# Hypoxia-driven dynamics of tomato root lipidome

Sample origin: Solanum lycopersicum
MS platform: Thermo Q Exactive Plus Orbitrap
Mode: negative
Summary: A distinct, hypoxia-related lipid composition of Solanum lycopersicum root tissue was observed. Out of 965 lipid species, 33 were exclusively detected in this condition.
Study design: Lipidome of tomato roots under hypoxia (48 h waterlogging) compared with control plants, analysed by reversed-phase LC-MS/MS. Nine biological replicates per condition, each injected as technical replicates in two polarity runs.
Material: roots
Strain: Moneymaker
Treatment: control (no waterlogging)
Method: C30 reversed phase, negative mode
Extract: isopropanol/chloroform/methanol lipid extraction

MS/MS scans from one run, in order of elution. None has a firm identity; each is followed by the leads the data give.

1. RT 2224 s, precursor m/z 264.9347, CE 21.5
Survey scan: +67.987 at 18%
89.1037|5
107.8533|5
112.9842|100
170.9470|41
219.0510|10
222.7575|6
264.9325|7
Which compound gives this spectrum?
Likely inorganic or metal-containing ion.

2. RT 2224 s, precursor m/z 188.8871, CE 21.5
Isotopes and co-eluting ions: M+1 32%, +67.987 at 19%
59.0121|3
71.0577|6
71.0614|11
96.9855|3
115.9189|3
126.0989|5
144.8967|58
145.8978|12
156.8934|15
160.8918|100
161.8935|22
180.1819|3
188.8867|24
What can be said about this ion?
Likely inorganic or metal-containing ion.

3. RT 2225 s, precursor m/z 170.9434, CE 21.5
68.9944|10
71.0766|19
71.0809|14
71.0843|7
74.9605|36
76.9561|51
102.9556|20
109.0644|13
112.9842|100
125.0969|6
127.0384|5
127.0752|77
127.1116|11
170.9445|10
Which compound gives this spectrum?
Likely inorganic or metal-containing ion. The spectrum may be mixed.

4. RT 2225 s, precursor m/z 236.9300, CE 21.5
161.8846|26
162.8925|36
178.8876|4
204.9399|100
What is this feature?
Likely inorganic or metal-containing ion.

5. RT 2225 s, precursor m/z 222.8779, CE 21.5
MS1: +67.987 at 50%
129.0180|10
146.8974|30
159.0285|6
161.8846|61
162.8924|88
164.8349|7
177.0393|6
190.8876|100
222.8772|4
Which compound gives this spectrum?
Likely inorganic or metal-containing ion.

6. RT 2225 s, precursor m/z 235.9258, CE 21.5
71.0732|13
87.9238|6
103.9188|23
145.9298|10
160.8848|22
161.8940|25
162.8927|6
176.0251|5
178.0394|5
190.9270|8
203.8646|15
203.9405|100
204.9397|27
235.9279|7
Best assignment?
Likely inorganic or metal-containing ion.

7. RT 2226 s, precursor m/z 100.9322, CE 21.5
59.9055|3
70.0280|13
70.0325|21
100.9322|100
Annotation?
Likely inorganic or metal-containing ion. A better scan would help confirm this.

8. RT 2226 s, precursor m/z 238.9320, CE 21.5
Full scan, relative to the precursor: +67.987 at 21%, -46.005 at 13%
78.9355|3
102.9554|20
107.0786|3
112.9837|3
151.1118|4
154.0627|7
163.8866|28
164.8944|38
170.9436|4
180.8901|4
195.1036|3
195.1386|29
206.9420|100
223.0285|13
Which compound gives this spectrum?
Likely inorganic or metal-containing ion.

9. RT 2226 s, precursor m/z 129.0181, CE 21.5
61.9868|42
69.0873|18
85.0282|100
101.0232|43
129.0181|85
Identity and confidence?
Likely inorganic or metal-containing ion. A better scan would help confirm this. The spectrum may be mixed.

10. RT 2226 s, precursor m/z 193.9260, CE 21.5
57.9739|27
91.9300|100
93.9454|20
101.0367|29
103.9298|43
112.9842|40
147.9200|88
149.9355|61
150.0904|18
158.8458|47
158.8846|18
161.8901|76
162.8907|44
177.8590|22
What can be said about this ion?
Likely inorganic or metal-containing ion. The spectrum may be mixed.

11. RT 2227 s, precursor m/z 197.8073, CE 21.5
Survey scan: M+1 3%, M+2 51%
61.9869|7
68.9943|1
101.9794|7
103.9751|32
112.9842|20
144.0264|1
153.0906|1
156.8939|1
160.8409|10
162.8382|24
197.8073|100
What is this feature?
Likely inorganic or metal-containing ion.

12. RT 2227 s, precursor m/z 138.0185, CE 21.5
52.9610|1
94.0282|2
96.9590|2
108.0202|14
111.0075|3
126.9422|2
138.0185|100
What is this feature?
Likely inorganic or metal-containing ion. A better scan would help confirm this.

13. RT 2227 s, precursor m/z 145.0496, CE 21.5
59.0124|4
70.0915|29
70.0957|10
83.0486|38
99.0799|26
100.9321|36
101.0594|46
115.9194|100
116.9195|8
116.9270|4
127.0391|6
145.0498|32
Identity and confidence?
Likely inorganic or metal-containing ion. A better scan would help confirm this. The spectrum may be mixed.

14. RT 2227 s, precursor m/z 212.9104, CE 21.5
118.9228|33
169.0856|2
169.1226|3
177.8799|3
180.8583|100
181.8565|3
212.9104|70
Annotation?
Likely inorganic or metal-containing ion. The spectrum may be mixed.

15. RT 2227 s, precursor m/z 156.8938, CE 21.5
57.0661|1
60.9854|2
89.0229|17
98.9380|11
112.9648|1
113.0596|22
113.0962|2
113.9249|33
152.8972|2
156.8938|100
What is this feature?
Likely inorganic or metal-containing ion. The spectrum may be mixed.

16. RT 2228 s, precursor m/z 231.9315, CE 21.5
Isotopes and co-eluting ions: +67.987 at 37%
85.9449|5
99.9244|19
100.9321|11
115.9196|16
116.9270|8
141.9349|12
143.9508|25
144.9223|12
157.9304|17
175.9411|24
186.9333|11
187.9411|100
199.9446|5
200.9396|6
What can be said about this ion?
Likely inorganic or metal-containing ion.

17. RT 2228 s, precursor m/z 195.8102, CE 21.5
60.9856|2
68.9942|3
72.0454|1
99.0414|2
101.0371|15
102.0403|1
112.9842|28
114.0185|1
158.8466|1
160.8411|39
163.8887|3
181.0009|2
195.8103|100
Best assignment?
Likely inorganic or metal-containing ion.

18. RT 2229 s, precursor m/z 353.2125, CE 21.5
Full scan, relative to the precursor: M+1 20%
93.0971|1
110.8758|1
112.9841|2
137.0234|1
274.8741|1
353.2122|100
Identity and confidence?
Tentative composition C23H29O3-. A better scan would help confirm this.

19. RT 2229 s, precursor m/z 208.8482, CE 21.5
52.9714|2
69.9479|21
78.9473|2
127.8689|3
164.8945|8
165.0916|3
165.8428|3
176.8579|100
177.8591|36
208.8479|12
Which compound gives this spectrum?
Likely inorganic or metal-containing ion.

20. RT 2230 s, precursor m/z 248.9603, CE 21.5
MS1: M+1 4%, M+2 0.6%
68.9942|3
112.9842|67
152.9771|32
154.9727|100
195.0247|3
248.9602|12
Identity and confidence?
Likely inorganic or metal-containing ion.

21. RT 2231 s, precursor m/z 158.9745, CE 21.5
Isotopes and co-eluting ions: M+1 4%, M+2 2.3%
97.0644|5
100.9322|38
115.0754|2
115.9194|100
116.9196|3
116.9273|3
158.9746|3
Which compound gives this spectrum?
Likely inorganic or metal-containing ion.

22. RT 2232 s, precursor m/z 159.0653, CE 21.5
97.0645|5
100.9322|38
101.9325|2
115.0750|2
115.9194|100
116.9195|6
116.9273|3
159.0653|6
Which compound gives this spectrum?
Likely inorganic or metal-containing ion. The spectrum may be mixed.

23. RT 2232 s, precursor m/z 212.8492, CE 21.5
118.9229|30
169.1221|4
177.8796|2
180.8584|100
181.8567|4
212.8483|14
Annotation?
Likely inorganic or metal-containing ion. The spectrum may be mixed.

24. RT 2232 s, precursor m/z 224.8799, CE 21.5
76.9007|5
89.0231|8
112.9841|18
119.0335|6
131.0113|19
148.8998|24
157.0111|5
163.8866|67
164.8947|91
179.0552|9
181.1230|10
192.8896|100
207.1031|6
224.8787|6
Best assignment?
Likely inorganic or metal-containing ion. The spectrum may be mixed.

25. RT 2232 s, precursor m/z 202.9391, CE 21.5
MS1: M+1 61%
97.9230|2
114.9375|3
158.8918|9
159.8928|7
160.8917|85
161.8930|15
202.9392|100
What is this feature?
Likely inorganic or metal-containing ion.

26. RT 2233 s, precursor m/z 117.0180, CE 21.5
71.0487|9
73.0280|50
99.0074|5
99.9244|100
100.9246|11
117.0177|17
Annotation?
Likely inorganic or metal-containing ion. The spectrum may be mixed.

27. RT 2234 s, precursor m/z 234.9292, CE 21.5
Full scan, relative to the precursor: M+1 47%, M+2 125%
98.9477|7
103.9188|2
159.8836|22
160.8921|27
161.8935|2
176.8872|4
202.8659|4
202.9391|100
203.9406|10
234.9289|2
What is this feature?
Likely inorganic or metal-containing ion.

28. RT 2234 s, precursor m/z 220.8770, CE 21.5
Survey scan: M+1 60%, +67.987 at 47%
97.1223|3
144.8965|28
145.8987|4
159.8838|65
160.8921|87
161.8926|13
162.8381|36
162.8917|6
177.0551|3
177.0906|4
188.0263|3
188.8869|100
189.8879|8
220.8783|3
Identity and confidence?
Likely inorganic or metal-containing ion.

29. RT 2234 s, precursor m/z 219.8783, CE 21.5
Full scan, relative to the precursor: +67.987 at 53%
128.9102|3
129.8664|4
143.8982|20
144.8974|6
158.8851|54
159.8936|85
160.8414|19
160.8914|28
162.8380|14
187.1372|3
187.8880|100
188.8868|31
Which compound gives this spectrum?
Likely inorganic or metal-containing ion.
